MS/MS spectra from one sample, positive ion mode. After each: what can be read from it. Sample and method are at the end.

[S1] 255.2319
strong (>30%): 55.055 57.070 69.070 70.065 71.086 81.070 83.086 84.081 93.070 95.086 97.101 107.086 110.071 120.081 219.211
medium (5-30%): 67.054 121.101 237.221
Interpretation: Mass differences fit H2O to 237.221, 2 H2O to 219.211. Small ions: 97.101 C7H13+, 95.086 C7H11+, 83.086 C6H11+, 81.070 C6H9+, 71.086 C5H11+, 69.070 C5H9+, 67.054 C5H7+, 57.070 C4H9+, 55.055 C4H7+. Formula: undetermined. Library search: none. Retention time: 0.8 min.

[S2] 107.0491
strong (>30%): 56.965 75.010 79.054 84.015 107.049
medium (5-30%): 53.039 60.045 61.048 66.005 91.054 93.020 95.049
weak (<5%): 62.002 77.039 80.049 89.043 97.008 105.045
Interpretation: Composition C7H7O+; not identified further. May be an in-source fragment. Retention time: 0.8 min.

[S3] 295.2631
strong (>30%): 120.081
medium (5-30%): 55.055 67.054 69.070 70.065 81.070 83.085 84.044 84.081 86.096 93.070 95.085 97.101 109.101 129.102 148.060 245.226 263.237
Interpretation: Mass differences fit CH4O to 263.237. Small ions: 109.101 C8H13+, 97.101 C7H13+, 95.085 C7H11+, 93.070 C7H9+, 86.096 C5H12N+, 84.081 C5H10N+, 84.044 C4H6NO+, 83.085 C6H11+, 81.070 C6H9+, 70.065 C4H8N+, 69.070 C5H9+, 67.054 C5H7+, 55.055 C4H7+. Formula: undetermined. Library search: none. Retention time: 0.9 min.

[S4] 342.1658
strong (>30%): 70.065 [C4H8N+] 227.103 [C10H15N2O4+]
medium (5-30%): 84.044 [C4H6NO+] 110.071 [C5H8N3+] 116.071 [C5H10NO2+] 199.108 [C9H15N2O3+] 342.165 [precursor]
weak (<5%): 84.081 102.055
Interpretation: [M+H]+ of C15H23N3O6; probably Pro-Glu-Pro, O=C(O)CCC(NC(=O)C1CCCN1)C(=O)N1CCCC1C(=O)O or a near isomer. Class: Polypeptides. Retention time: 0.9 min.
Ranked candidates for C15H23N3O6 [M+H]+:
Pro-Glu-Pro, O=C(O)CCC(NC(=O)C1CCCN1)C(=O)N1CCCC1C(=O)O, p=0.73
none of these, p=0.27

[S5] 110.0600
strong (>30%): 110.060 [precursor]
medium (5-30%): 77.999 82.065 [C5H8N+ (CO lost)] 87.004 92.050 [C6H6N+ (H2O lost)]
weak (<5%): 65.039 [C5H5+ (CH3NO lost)] 67.042 67.054 [C5H7+ (HNCO lost)] 68.050 [C4H6N+ (C2H2O lost)] 68.058 69.045 80.050 [C5H6N+ (CH2O lost)] 82.014 83.060 86.993 93.045 100.024 105.003
Interpretation: Ion formula probably C6H8NO+. May be an in-source fragment. Retention time: 0.9 min.

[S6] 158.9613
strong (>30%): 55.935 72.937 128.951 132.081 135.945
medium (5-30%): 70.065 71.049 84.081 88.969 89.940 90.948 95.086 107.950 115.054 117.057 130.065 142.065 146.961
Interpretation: Likely iron adduct ion: FeC3H5NO3+. Retention time: 0.9 min.

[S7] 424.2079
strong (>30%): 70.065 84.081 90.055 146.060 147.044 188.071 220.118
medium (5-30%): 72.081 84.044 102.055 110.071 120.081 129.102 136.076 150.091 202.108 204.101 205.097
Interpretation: Tentative formulas, best first: C20H30N3O7+ (100% of fragment height). The first would be C20H29N3O7 as [M+H]+. Assuming C20H30N3O7+: fragment formulas: 220.118 C9H18NO5+, 205.097 C11H13N2O2+, 204.101 C12H14NO2+, 202.108 C9H16NO4+, 188.071 C11H10NO2+, 150.091 C9H12NO+, 147.044 C9H7O2+, 146.060 C9H8NO+, 136.076 C8H10NO+, 129.102 C6H13N2O+, 120.081 C8H10N+, 110.071 C5H8N3+, 102.055 C4H8NO2+, 90.055 C3H8NO2+, 84.081 C5H10N+, 84.044 C4H6NO+, 72.081 C4H10N+, 70.065 C4H8N+. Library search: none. Retention time: 0.9 min.

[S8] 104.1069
strong (>30%): 60.081 [C3H10N+ (C2H4O lost)] 104.107 [precursor]
medium (5-30%): 58.065 [C3H8N+ (C2H6O lost)]
weak (<5%): 56.050 59.073 61.011 69.034 86.060 86.096 87.044
Interpretation: Tentatively Choline, C[N+](C)(C)CCO or a related isomer (C5H14NO, [M]+). Class: Organonitrogen compounds. Retention time: 1.0 min.
Ranked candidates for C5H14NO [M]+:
Choline, C[N+](C)(C)CCO, p=0.46
none of these, p=0.54

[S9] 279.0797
strong (>30%): 70.065 [C4H8N+] 86.006 [C3H4NS+] 132.011 [C4H6NO2S+] 148.076 [C9H10NO+] 190.032 [C10H8NOS+ (C3H7NO2 lost)]
medium (5-30%): 67.054 [C5H7+] 81.070 [C6H9+] 84.044 [C4H6NO+] 84.081 [C5H10N+] 86.096 95.086 [C7H11+] 100.022 [C4H6NS+] 134.060 [C8H8NO+] 146.060 [C9H8NO+] 149.023 [C8H5O3+] 174.079 192.048 [C10H10NOS+ (C3H5NO2 lost)] 197.129
Interpretation: [M+H]+ of C13H14N2O3S, probably O=C(O)C1CSC(Cc2c[nH]c3ccc(O)cc23)N1. Class: Carboxylic acids and derivatives. Retention time: 1.0 min.
Ranked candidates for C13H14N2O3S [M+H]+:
O=C(O)C1CSC(Cc2c[nH]c3ccc(O)cc23)N1, p=0.71
none of these, p=0.29

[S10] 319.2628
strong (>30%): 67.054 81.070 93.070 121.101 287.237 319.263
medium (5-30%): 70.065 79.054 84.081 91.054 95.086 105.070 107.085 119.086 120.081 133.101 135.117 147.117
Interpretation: Mass differences fit CH4O to 287.237. Small ions: 147.117 C11H15+, 135.117 C10H15+, 133.101 C10H13+, 121.101 C9H13+, 119.086 C9H11+, 107.085 C8H11+, 105.070 C8H9+, 95.086 C7H11+, 93.070 C7H9+, 91.054 C7H7+, 84.081 C5H10N+, 81.070 C6H9+, 79.054 C6H7+, 70.065 C4H8N+, 67.054 C5H7+. Formula: undetermined. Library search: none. Retention time: 1.0 min.

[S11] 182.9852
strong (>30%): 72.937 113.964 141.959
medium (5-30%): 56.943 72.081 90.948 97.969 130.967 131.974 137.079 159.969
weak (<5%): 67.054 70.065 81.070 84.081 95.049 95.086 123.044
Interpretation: Reads as inorganic or metal-containing ion. Retention time: 1.0 min.

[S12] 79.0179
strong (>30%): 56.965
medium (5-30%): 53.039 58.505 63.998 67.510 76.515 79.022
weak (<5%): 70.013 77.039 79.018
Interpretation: Composition C5H3O+; not identified further. This ion alone may not settle the call. Much of the strong signal is not assigned to this ion. Retention time: 1.0 min.

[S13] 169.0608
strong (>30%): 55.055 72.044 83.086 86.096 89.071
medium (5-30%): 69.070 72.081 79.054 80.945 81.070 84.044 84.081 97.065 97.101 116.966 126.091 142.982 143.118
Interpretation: Ion formula probably C7H9N2O3+. May be an in-source fragment. Retention time: 1.0 min.

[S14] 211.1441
strong (>30%): 70.065 [C4H8N+] 86.096 [C5H12N+] 211.144 [precursor]
medium (5-30%): 55.055 [C4H7+] 67.054 [C5H7+] 69.070 [C5H9+] 72.081 [C4H10N+] 81.033 [C5H5O+] 81.070 [C6H9+] 84.081 [C5H10N+] 95.086 [C7H11+] 98.060 [C5H8NO+] 114.091 [C6H12NO+ (C5H7NO lost)] 120.081 [C8H10N+ (C3H9NO2 lost)] 138.128 [C9H16N+ (C2H3NO2 lost)] 183.149 [C10H19N2O+ (CO lost)] 187.916 193.973
Interpretation: [M+H]+ of C11H18N2O2; probably Cyclo(proline-leucine), CC(C)CC1NC(=O)C2CCCN2C1=O or a near isomer. Class: Carboxylic acids and derivatives. Retention time: 1.0 min.
Ranked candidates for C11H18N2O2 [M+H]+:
Cyclo(proline-leucine), CC(C)CC1NC(=O)C2CCCN2C1=O, p=0.36
none of these, p=0.64

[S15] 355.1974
strong (>30%): 70.065 [C4H8N+] 116.071 [C5H10NO2+] 141.102 [C7H13N2O+] 169.097 [C8H13N2O2+] 240.134 [C11H18N3O3+]
medium (5-30%): 187.108 [C8H15N2O3+] 284.160 [C13H22N3O4+ (C3H5NO lost)] 355.198 [precursor]
weak (<5%): 72.081 81.070 84.044 84.081 [C5H10N+] 95.086 98.060 136.048 136.076 [C8H10NO+] 242.099
Interpretation: [M+H]+ of C16H26N4O5; probably CC(N)C(=O)N1CCCC1C(=O)NC(C)C(=O)N1CCCC1C(=O)O or a near isomer. Class: Polypeptides. Retention time: 1.0 min.
Ranked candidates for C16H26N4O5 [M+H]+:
CC(N)C(=O)N1CCCC1C(=O)NC(C)C(=O)N1CCCC1C(=O)O, p=0.78
none of these, p=0.22

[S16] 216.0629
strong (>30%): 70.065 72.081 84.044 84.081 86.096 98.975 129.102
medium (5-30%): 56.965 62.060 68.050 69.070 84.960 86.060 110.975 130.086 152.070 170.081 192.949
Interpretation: Composition C10H11NNaO3+; not identified further. This ion alone may not settle the call. Retention time: 1.1 min.

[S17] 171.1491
strong (>30%): 55.055 [C4H7+] 72.044 [C3H6NO+ (C6H13N lost)] 83.086 [C6H11+ (C3H8N2O lost)] 86.096 [C5H12N+ (C4H7NO lost)] 89.071 [C3H9N2O+ (C6H10 lost)] 171.149 [precursor]
medium (5-30%): 69.070 [C5H9+] 72.081 [C4H10N+ (C5H9NO lost)] 79.054 [C6H7+ (C3H12N2O lost)] 80.945 81.070 [C6H9+ (C3H10N2O lost)] 84.044 [C4H6NO+ (C5H13N lost)] 97.101 [C7H13+ (C2H6N2O lost)] 107.086 [C8H11+ (CH8N2O lost)] 116.966 125.096 [C8H13O+ (CH6N2 lost)] 126.055 142.982
Interpretation: C9H19N2O+; most likely C9H18N2O as [M+H]+. No structure assigned. Retention time: 1.1 min.
Ranked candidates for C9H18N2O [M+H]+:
3-Cyclohexyl-1,1-dimethylurea, CN(C)C(=O)NC1CCCCC1, p=0.20
none of these, p=0.80

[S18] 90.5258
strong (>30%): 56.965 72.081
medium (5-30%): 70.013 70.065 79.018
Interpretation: Formula: undetermined. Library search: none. Retention time: 1.1 min.

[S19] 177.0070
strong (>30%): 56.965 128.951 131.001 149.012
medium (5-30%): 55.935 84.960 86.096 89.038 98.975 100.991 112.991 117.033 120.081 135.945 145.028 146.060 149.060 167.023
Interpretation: Reads as inorganic or metal-containing ion. Retention time: 1.1 min.

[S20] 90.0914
strong (>30%): 56.965 72.081 [C4H10N+ (H2O lost)] 90.091 [precursor]
medium (5-30%): 70.065
weak (<5%): 70.013 79.018
Interpretation: Tentatively Dimethylethanolamine, CN(C)CCO or a related isomer (C4H11NO, [M+H]+). Class: Organonitrogen compounds. Retention time: 1.1 min.
Ranked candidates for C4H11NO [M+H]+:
Dimethylethanolamine, CN(C)CCO, p=0.49
none of these, p=0.51

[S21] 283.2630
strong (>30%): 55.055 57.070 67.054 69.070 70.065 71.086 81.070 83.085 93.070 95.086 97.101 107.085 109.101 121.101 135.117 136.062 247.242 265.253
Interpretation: Mass differences fit H2O to 265.253, 2 H2O to 247.242. Small ions: 109.101 C8H13+, 97.101 C7H13+, 95.086 C7H11+, 83.085 C6H11+, 81.070 C6H9+, 71.086 C5H11+, 70.065 C4H8N+, 69.070 C5H9+, 67.054 C5H7+, 57.070 C4H9+, 55.055 C4H7+. Formula: undetermined. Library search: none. Retention time: 1.1 min.

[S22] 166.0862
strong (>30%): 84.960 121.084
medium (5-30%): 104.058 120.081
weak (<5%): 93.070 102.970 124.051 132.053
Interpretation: Ion formula probably C9H12NO2+. Much of the strong signal is not assigned to this ion. Retention time: 1.1 min.

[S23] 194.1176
strong (>30%): 135.044 [C8H7O2+ (C3H9N lost)] 194.117 [precursor]
medium (5-30%): 58.065 [C3H8N+] 84.081 [C5H10N+] 100.021 107.049 [C7H7O+ (C4H9NO lost)] 112.021 120.081 [C8H10N+ (C3H6O2 lost)] 130.032 140.986 141.970 148.076 [C9H10NO+ (C2H6O lost)] 148.112 [C10H14N+ (CH2O2 lost)] 152.986 158.027 170.914 170.973 177.012
Interpretation: C11H16NO2+; most likely C11H15NO2 as [M+H]+. No structure assigned. Retention time: 1.1 min.
Ranked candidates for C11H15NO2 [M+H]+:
2-phenyl-2-(propylamino)acetic acid, CCCNC(C(=O)O)c1ccccc1, p=0.10
none of these, p=0.90

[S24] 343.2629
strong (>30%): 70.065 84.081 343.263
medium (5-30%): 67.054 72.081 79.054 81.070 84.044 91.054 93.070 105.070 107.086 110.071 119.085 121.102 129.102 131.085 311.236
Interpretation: Mass differences fit CH4O to 311.236. Small ions: 131.085 C10H11+, 129.102 C6H13N2O+, 121.102 C9H13+, 119.085 C9H11+, 110.071 C5H8N3+, 107.086 C8H11+, 105.070 C8H9+, 93.070 C7H9+, 91.054 C7H7+, 84.081 C5H10N+, 84.044 C4H6NO+, 81.070 C6H9+, 79.054 C6H7+, 72.081 C4H10N+, 70.065 C4H8N+, 67.054 C5H7+. Formula: undetermined. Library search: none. Retention time: 1.1 min.

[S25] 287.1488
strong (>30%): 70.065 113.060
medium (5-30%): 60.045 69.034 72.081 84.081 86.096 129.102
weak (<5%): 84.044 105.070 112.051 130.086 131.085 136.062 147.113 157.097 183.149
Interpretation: Small ions: 129.102 C6H13N2O+, 113.060 C6H9O2+, 86.096 C5H12N+, 84.081 C5H10N+, 72.081 C4H10N+, 70.065 C4H8N+, 69.034 C4H5O+, 60.045 C2H6NO+. Formula: undetermined. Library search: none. Retention time: 1.1 min.

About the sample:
Source: Mus musculus
Instrument: Q Exactive
Treatment: Trypanosoma cruzi infection
Distance from anus: 25 cm
Health: Chagas disease
Method: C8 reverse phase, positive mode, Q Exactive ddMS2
Time: 89 days post infection
Setting: jejunum
Material: small intestine tissue
Study: Mice GIMap Small-Intestine Positive
Repository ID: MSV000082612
